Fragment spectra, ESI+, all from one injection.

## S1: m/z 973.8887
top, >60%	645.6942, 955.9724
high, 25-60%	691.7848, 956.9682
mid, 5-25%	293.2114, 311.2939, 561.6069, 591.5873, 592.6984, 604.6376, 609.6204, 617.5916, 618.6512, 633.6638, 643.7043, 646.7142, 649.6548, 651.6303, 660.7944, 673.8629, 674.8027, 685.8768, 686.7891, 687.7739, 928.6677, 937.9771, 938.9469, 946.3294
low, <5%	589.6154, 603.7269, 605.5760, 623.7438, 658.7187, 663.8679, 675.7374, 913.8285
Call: Tentative composition C61H117N2O6+. This ion alone may not settle the call. Retention 72.7 min.

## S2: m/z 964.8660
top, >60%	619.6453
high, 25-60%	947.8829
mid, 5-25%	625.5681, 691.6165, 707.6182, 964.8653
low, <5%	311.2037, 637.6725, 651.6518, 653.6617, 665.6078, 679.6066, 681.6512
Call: Tentative composition C63H114NO5+. A better scan would help confirm this. Retention 72.7 min.

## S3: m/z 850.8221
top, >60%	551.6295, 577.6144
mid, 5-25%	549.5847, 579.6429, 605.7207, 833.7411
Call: Tentative composition C54H108NO5+. A better scan would help confirm this. Retention 72.7 min.

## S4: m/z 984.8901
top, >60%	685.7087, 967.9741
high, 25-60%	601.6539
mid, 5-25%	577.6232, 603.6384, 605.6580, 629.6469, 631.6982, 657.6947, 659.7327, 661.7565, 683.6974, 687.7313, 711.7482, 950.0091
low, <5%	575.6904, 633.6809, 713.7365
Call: Peaks explained: 661.7565 C47H97+, 605.6580 C42H85O+. Tentative composition C63H118NO6+. Retention 72.7 min.

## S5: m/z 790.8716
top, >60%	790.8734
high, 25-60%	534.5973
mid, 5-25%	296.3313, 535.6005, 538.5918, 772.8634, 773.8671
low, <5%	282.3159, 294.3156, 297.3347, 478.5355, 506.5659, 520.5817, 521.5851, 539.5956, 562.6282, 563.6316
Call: Neutral losses: H2O to 772.8634. Fragment formulas: 772.8634 C54H110N+, 538.5918 C36H76NO+, 534.5973 C37H76N+, 296.3313 C20H42N+. [M+H]+ of C54H111NO; a weak lead is N,N-dioctadecyloctadecan-1-amine oxide, CCCCCCCCCCCCCCCCCC[N+]([O-])(CCCCCCCCCCCCCCCCCC)CCCCCCCCCCCCCCCCCC or something close to it. Retention 72.7 min.
Possible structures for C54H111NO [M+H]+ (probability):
  N,N-dioctadecyloctadecan-1-amine oxide, CCCCCCCCCCCCCCCCCC[N+]([O-])(CCCCCCCCCCCCCCCCCC)CCCCCCCCCCCCCCCCCC 0.60
  none of these 0.40

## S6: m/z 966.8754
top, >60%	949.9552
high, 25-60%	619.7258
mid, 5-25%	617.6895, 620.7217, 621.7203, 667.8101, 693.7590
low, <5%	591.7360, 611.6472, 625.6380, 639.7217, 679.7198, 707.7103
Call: Tentative composition C63H114NO5+. What was isolated is the M+2 isotope of that ion. Retention 72.8 min.

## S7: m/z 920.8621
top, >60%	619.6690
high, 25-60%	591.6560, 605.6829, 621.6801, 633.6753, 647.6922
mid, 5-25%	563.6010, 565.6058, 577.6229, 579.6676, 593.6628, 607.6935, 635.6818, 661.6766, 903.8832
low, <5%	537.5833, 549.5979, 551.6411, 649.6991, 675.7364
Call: Tentative composition C58H114NO6+. Retention 72.9 min.

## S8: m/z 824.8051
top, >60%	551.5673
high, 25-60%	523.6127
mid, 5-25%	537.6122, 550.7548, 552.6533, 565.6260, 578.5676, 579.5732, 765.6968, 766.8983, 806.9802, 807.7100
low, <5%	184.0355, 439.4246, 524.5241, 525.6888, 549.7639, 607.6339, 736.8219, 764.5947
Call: Fragment formulas: 579.5732 C38H75O3+, 565.6260 C39H81O+. Tentative composition C52H106NO5+. Retention 72.9 min.

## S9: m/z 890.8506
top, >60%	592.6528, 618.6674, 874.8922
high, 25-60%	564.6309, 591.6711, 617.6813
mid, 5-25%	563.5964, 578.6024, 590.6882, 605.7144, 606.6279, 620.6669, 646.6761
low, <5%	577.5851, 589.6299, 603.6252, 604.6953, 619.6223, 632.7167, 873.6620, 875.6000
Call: Tentative composition C57H112NO5+. Retention 72.9 min.

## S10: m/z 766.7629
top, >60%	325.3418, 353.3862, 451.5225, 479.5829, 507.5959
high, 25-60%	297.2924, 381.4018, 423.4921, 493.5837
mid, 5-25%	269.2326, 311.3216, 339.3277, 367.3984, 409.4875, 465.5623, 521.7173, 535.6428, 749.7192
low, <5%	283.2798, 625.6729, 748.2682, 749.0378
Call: Fragments: 451.5225 C32H67+, 423.4921 C30H63+. Tentative composition C49H100NO4+. Retention 73.0 min.

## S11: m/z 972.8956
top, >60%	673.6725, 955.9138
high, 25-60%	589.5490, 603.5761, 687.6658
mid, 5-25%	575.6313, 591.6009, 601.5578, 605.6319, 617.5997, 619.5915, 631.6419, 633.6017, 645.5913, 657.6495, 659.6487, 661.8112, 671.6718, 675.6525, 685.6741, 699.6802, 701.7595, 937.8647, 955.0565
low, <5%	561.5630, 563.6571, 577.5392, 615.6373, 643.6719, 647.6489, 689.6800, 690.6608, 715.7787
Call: Assigned ions: 687.6658 C46H87O3+, 671.6718 C46H87O2+. Tentative composition C62H118NO6+. Retention 73.0 min.

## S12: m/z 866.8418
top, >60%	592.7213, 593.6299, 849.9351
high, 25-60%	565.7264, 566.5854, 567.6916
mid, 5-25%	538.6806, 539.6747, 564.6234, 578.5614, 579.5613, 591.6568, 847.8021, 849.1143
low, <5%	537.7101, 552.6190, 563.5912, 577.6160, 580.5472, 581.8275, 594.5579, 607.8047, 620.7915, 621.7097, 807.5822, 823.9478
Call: Tentative composition C55H110NO5+. What was isolated is the M+2 isotope of that ion. Retention 73.0 min.

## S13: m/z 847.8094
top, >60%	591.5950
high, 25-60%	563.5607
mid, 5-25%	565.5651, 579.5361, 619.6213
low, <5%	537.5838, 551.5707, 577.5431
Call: Tentative composition C55H107O5+. A better scan would help confirm this. Retention 73.1 min.

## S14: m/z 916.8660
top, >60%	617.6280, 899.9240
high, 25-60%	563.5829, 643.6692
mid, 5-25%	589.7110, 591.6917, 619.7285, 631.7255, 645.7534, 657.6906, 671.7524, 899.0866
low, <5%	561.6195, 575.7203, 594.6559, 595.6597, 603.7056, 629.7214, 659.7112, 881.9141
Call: Tentative composition C59H114NO5+. A better scan would help confirm this. Retention 73.1 min.

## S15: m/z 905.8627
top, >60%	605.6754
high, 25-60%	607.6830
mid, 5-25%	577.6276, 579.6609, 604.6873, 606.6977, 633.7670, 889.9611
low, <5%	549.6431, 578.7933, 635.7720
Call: Tentative composition C57H113N2O5+. A better scan would help confirm this. Retention 73.1 min.

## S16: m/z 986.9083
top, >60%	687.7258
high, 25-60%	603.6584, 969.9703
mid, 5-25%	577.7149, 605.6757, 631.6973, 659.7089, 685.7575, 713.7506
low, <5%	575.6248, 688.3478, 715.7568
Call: Fragments: 713.7506 C50H97O+, 685.7575 C49H97+. Tentative composition C63H120NO6+. Retention 73.1 min.

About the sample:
Organism: Homo sapiens
Acquired on: LTQ Orbitrap Velos
Time: 7 hours
Material: Calu-3 2B4 cells
Method: lipidomics, positive mode
Treatment: icMERS-CoV infection
Project: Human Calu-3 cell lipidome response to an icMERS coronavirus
